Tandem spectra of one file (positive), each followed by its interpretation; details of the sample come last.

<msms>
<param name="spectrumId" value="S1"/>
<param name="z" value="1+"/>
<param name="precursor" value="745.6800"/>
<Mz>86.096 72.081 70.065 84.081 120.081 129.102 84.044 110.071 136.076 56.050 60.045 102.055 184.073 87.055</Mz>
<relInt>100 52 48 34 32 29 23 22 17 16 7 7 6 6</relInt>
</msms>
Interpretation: Small ions: 120.081 C8H10N+, 86.096 C5H12N+, 84.081 C5H10N+, 72.081 C4H10N+, 70.065 C4H8N+. Often a marker: 120.081 (phenylalanine immonium), 84.081 (lysine or pipecolate immonium), 70.065 (proline immonium); isomers are possible. Tentative formulas, best first: C47H89N2O4+ 0.26. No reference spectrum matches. tR 5.4 min.

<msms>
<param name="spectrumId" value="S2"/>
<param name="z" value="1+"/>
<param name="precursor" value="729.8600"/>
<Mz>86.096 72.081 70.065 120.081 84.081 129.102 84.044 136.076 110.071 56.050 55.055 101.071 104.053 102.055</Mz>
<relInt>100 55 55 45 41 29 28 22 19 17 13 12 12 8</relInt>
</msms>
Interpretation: Tentative formulas, best first: C15H18BrKNO21S2+ 0.62. The first would be C15H18BrNO21S2 as [M+K]+. If C15H18BrKNO21S2+: fragments: 120.081 C8H10N+, 86.096 C5H12N+, 72.081 C4H10N+, 70.065 C4H8N+. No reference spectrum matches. tR 4.8 min.

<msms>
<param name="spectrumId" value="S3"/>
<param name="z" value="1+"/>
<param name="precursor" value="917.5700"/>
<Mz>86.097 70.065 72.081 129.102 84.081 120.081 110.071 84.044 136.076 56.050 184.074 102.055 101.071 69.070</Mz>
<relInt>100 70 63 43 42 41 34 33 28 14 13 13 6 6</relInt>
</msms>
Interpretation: Small ions: 129.102 C6H13N2O+, 86.097 C5H12N+, 84.081 C5H10N+, 72.081 C4H10N+, 70.065 C4H8N+. Often a marker: 84.081 (lysine or pipecolate immonium), 70.065 (proline immonium); isomers are possible. Formula: undetermined. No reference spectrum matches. tR 5.2 min.

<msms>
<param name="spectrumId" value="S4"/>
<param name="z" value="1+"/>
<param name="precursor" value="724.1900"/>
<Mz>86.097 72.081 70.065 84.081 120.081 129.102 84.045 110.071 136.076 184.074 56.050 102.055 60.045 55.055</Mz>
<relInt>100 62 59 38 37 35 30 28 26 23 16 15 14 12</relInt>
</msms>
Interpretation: Small ions: 120.081 C8H10N+, 86.097 C5H12N+, 84.081 C5H10N+, 72.081 C4H10N+, 70.065 C4H8N+. Often a marker: 120.081 (phenylalanine immonium), 84.081 (lysine or pipecolate immonium), 70.065 (proline immonium); isomers are possible. Formula: undetermined. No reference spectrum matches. tR 4.6 min.

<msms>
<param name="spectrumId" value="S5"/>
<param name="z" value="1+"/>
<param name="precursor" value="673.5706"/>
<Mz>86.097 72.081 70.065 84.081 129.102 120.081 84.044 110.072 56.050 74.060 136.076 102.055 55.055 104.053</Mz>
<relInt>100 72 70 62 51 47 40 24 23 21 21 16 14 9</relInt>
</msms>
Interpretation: Small ions: 129.102 C6H13N2O+, 86.097 C5H12N+, 84.081 C5H10N+, 72.081 C4H10N+, 70.065 C4H8N+. Often a marker: 86.097 (leucine or isoleucine immonium), 84.081 (lysine or pipecolate immonium), 70.065 (proline immonium); isomers are possible. Tentative formulas, best first: C38H77N2O7+ 0.30. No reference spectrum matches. tR 4.7 min.

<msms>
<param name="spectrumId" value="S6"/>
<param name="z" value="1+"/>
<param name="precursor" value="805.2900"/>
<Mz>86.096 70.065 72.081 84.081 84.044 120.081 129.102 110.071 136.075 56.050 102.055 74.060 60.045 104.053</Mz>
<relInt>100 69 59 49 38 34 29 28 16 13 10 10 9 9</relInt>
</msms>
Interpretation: Small ions: 86.096 C5H12N+, 84.081 C5H10N+, 84.044 C4H6NO+, 72.081 C4H10N+, 70.065 C4H8N+. Often a marker: 84.081 (lysine or pipecolate immonium), 84.044 (glutamate or glutamine fragment), 70.065 (proline immonium); isomers are possible. Formula: undetermined. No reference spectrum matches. tR 4.7 min.

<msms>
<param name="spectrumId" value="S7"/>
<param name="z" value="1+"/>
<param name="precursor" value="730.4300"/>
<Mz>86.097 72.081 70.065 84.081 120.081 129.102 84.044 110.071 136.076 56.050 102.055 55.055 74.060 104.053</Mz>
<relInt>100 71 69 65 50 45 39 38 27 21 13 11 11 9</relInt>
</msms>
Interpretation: Small ions: 120.081 C8H10N+, 86.097 C5H12N+, 84.081 C5H10N+, 72.081 C4H10N+, 70.065 C4H8N+. Often a marker: 120.081 (phenylalanine immonium), 86.097 (leucine or isoleucine immonium), 84.081 (lysine or pipecolate immonium); isomers are possible. Formula: undetermined. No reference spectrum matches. tR 4.6 min.

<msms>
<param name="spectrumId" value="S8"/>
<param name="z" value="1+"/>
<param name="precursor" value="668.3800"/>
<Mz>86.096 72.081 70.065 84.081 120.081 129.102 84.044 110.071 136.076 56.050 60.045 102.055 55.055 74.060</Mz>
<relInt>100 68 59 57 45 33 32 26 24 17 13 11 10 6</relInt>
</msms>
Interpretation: Small ions: 120.081 C8H10N+, 86.096 C5H12N+, 84.081 C5H10N+, 72.081 C4H10N+, 70.065 C4H8N+. Often a marker: 120.081 (phenylalanine immonium), 86.096 (leucine or isoleucine immonium), 84.081 (lysine or pipecolate immonium); isomers are possible. Formula: undetermined. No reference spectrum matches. tR 4.6 min.

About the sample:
Sample origin: Mus musculus
Mass spectrometer: Q Exactive
Preparation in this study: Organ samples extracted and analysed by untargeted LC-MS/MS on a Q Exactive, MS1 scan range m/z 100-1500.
Run details: sex: female; material: thymus
Study: ABX 3D Mouse Plates 22-28
MassIVE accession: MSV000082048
